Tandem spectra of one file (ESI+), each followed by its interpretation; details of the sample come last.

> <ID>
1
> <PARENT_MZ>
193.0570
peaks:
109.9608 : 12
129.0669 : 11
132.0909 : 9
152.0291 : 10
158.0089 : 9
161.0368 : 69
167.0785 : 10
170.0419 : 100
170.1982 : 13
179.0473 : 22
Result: Reads as calcium adduct ion (CaC6H17O2S+). Estimated probability 0.65. tR 285 s.

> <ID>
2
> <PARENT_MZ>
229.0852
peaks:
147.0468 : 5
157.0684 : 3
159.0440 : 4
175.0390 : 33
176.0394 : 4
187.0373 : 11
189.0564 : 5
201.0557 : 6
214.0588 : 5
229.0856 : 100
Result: Likely formula C14H12O3 ([M+H]+, ion C14H13O3+). A better scan would help confirm this. Estimated probability 0.91. tR 292 s.
Peak formulas, by exact mass: 159.0440: C10H7O2+ loss of C4H6O; 175.0390: C10H7O3+ loss of C4H6; 187.0373: C11H7O3+ loss of C3H6; 229.0856: C14H13O3+ precursor
Ranked candidates for C14H12O3 [M+H]+: Seselin, CC1(C)C=Cc2c(ccc3ccc(=O)oc23)O1, p=17%; Xanthyletin, CC1(C)C=Cc2cc3ccc(=O)oc3cc2O1, p=10%; none of these, p=73%

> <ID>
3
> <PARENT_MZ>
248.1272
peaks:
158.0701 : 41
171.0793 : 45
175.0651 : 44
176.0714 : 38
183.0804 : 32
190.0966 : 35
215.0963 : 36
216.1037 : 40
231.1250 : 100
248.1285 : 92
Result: The ion is C14H18NO3+. Some main peaks are unassigned, so the spectrum may be mixed. tR 290 s.

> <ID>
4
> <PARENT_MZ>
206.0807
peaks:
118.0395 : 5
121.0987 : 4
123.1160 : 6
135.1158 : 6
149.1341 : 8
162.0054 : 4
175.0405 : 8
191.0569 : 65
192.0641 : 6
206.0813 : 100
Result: Likely formula C11H11NO3 ([M+H]+, ion C11H12NO3+). Estimated probability 0.82. tR 286 s.
Peak formulas, by exact mass: 191.0569: C10H9NO3+•; 192.0641: C10H10NO3+ loss of CH2; 206.0813: C11H12NO3+ precursor

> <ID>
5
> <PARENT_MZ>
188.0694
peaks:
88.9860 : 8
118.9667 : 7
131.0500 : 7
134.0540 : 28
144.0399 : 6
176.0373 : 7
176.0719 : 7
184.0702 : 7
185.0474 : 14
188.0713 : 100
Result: Best ion formula, uncertain: C11H10NO2+. A better scan would help confirm this. tR 293 s.

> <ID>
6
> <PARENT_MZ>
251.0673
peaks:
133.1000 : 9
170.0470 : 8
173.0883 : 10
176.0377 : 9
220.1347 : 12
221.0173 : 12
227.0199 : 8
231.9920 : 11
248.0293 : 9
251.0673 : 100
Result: The ion is C14H12NaO3+. This ion alone may not settle the call. tR 285 s.

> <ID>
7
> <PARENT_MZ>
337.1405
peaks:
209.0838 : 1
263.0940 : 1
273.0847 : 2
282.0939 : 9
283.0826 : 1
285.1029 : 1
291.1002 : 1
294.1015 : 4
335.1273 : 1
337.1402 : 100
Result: The ion is C19H22NaO4+. This ion alone may not settle the call. tR 289 s.

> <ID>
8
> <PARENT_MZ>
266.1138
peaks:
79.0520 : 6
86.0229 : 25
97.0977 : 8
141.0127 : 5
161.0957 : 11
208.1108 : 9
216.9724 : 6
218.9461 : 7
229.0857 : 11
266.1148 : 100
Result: Best ion formula, uncertain: C15H17NNaO2+. This ion alone may not settle the call. tR 293 s.

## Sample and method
Species: Citrus sinensis
MS platform: maXis 4G
Preparation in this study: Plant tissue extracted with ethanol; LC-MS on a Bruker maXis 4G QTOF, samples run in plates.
Sample: strain: Ruby Red; health: Survivor; genotype: rootstock: 897 (Cleo x Flying Dragon Trifoliate); material: Roots; hlb disease rating: 2.5
Dataset: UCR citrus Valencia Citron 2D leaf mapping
